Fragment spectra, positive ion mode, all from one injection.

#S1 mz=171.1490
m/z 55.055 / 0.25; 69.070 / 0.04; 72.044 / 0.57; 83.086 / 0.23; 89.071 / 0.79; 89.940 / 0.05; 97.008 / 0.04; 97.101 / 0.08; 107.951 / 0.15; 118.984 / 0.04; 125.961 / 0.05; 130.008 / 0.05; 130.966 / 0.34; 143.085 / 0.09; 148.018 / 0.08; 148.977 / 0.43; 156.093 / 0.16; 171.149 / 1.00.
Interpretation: Tentatively 3-Cyclohexyl-1,1-dimethylurea, CN(C)C(=O)NC1CCCCC1 (C9H18N2O, [M+H]+). Confidence 0.59. It comes off at 3.7 min.
Possible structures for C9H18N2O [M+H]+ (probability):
- 3-Cyclohexyl-1,1-dimethylurea, CN(C)C(=O)NC1CCCCC1: 59%
- something else: 41%
Peaks:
- 171.149 = precursor
- 97.101 = C7H13+
- 89.071 = C3H9N2O+
- 83.086 = C6H11+
- 72.044 = C3H6NO+
- 69.070 = C5H9+
- 55.055 = C4H7+

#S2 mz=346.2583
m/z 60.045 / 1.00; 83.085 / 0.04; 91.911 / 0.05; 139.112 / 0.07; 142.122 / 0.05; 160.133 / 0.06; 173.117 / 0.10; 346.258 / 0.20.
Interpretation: Best ion formula, uncertain: C18H36NO5+. This scan alone may not settle the call. Confidence 0.71. It comes off at 3.8 min.
Peaks:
- 346.258 = precursor
- 173.117 = C9H17O3+
- 160.133 = C8H18NO2+
- 142.122 = C8H16NO+
- 139.112 = C9H15O+
- 83.085 = C6H11+
- 60.045 = C2H6NO+

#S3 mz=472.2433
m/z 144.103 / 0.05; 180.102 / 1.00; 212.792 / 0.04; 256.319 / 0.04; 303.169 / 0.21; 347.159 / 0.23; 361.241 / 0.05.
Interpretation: Best ion formula, uncertain: C25H34N3O6+. Confidence 0.58. It comes off at 3.8 min.
Peaks:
- 347.159 = C18H23N2O5+
- 303.169 = C17H23N2O3+
- 180.102 = C10H14NO2+

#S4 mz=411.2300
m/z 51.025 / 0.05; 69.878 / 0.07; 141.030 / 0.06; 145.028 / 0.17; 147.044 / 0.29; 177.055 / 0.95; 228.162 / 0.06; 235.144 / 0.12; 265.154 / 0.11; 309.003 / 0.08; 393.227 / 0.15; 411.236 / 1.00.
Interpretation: Candidate ion formulas, none certain: C21H35N2O4S+ (67% of fragment height). It comes off at 3.8 min.

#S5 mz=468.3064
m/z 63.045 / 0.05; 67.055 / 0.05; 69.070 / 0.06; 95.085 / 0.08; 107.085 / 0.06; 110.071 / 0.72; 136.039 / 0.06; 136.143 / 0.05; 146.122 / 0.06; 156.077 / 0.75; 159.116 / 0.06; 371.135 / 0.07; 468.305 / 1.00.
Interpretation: Best ion formula, uncertain: C24H42N3O6+. This ion alone may not settle the call. Confidence 0.71. It comes off at 3.8 min.
Peaks:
- 468.305 = precursor
- 159.116 = C12H15+
- 156.077 = C6H10N3O2+
- 136.039 = C7H6NO2+
- 110.071 = C5H8N3+
- 107.085 = C8H11+
- 95.085 = C7H11+
- 69.070 = C5H9+
- 67.055 = C5H7+

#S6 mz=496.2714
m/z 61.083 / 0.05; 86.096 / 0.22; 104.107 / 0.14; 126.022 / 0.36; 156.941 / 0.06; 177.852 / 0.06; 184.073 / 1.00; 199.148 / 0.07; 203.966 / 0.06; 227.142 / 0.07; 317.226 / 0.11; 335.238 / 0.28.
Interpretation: Candidate ion formulas, none certain: C26H42NO6S+ (80% of fragment height). If C26H42NO6S+: fragments: 335.238 C24H31O+, 317.226 C24H29+, 227.142 C16H19O+, 199.148 C15H19+, 126.022 C2H8NO3S+, 104.107 C5H14NO+, 86.096 C5H12N+. It comes off at 3.8 min.

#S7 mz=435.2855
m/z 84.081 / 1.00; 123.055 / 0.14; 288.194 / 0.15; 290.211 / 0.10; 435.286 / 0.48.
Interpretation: Ion C24H39N2O5+, likely [M+H]+ of C24H38N2O5; structure open. Confidence 0.71. It comes off at 3.8 min.
Peaks:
- 435.286 = precursor
- 290.211 = C18H28NO2+
- 123.055 = C6H7N2O+
- 84.081 = C5H10N+

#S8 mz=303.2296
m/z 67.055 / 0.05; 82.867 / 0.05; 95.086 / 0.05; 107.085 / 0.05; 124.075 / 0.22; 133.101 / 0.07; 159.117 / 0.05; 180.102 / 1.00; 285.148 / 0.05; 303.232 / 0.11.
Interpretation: Best ion formula, uncertain: C20H31O2+. This scan alone may not settle the call. Much of the strong signal is not assigned to this ion. It comes off at 3.9 min.

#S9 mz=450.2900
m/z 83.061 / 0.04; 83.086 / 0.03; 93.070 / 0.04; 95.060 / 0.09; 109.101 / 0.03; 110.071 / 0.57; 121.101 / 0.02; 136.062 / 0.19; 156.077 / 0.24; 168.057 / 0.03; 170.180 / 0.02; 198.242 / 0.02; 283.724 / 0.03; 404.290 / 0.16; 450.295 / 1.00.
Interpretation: By mass alone: 156.077 C6H10N3O2+, 136.062 C5H6N5+, 110.071 C5H8N3+, 95.060 C5H7N2+, 93.070 C7H9+, 83.061 C4H7N2+. It comes off at 3.9 min.

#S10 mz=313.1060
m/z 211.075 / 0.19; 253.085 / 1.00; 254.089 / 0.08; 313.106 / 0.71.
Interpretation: Best ion formula, uncertain: C18H17O5+. Confidence 0.63. It comes off at 3.9 min.
Possible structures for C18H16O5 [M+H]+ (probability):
- Combretastatin D-1, O=C1CCc2ccc(O)c(c2)Oc2ccc(cc2)C2OC2CO1: 26%
- O=C1CCc2ccc(O)c(c2)Oc2cccc(c2)C2OC2CO1: 4%
- something else: 70%
Peaks:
- 313.106 = precursor
- 253.085 = C16H13O3+
- 211.075 = C14H11O2+

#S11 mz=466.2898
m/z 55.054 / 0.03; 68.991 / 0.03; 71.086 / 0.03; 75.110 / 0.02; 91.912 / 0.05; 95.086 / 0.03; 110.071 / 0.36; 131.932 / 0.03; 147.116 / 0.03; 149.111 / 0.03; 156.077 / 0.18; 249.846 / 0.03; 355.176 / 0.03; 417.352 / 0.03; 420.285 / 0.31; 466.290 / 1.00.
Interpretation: Neutral losses: CH2O2 to 420.285. Candidate ion formulas, none certain: C24H40N3O6+ (66% of fragment height). The first would be C24H39N3O6 as [M+H]+. If C24H40N3O6+: main product ions: 420.285 C23H38N3O4+, 156.077 C6H10N3O2+, 147.116 C11H15+, 110.071 C5H8N3+, 95.086 C7H11+, 71.086 C5H11+, 55.054 C4H7+. It comes off at 3.9 min.

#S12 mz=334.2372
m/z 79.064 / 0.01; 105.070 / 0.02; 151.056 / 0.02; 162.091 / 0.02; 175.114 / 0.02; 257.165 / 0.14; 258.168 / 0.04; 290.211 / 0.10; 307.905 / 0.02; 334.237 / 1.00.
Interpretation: Best ion formula, uncertain: C20H32NO3+. This scan alone may not settle the call. It comes off at 3.9 min.

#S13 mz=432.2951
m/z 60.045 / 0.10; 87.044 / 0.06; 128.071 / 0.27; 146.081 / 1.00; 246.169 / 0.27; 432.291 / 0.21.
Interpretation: Best ion formula, uncertain: C22H42NO7+. This scan alone may not settle the call. Confidence 0.74. It comes off at 3.9 min.
Peaks:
- 432.291 = precursor
- 246.169 = C12H24NO4+
- 146.081 = C6H12NO3+
- 128.071 = C6H10NO2+
- 87.044 = C4H7O2+
- 60.045 = C2H6NO+

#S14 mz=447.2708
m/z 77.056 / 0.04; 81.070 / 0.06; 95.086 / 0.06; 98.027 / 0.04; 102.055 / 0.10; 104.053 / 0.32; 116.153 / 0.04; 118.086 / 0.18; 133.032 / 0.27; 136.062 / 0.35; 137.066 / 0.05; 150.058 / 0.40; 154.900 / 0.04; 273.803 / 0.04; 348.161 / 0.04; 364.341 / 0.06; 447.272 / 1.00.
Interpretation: Best ion formula, uncertain: C24H40NaO6+. This scan alone may not settle the call. Much of the strong signal is not assigned to this ion. It comes off at 4.0 min.

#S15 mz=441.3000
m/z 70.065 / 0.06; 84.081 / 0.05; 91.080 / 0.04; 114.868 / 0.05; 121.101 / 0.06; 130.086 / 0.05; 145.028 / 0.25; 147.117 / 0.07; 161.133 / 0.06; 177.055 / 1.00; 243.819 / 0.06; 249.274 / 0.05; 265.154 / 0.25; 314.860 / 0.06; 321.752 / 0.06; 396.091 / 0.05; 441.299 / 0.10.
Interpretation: Ion formula C28H41O4+; adduct and structure open. This scan alone may not settle the call. Confidence 0.94. It comes off at 4.0 min.
Peaks:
- 441.299 = precursor
- 177.055 = C10H9O3+
- 161.133 = C12H17+
- 147.117 = C11H15+
- 145.028 = C9H5O2+
- 121.101 = C9H13+

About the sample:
Species: Mus musculus
Instrument: Q Exactive
Preparation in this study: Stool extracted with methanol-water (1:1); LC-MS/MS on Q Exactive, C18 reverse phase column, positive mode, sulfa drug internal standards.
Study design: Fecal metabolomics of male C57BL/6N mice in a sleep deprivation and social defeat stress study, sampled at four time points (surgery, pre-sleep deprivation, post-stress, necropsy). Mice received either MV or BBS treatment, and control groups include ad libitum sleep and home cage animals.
Sleep: sleep deprivation
Strain: C57BL/6N
Time: necropsy
Method: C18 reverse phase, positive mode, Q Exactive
Latitude and longitude as deposited: 42.06 N, 87.67 W
Material: stool
Extract: methanol-water (1:1)
Treatment: MV
Title: ONR Primary - Stool
Keywords: sleep, GNPS, ONR, Stool, Metabolomics
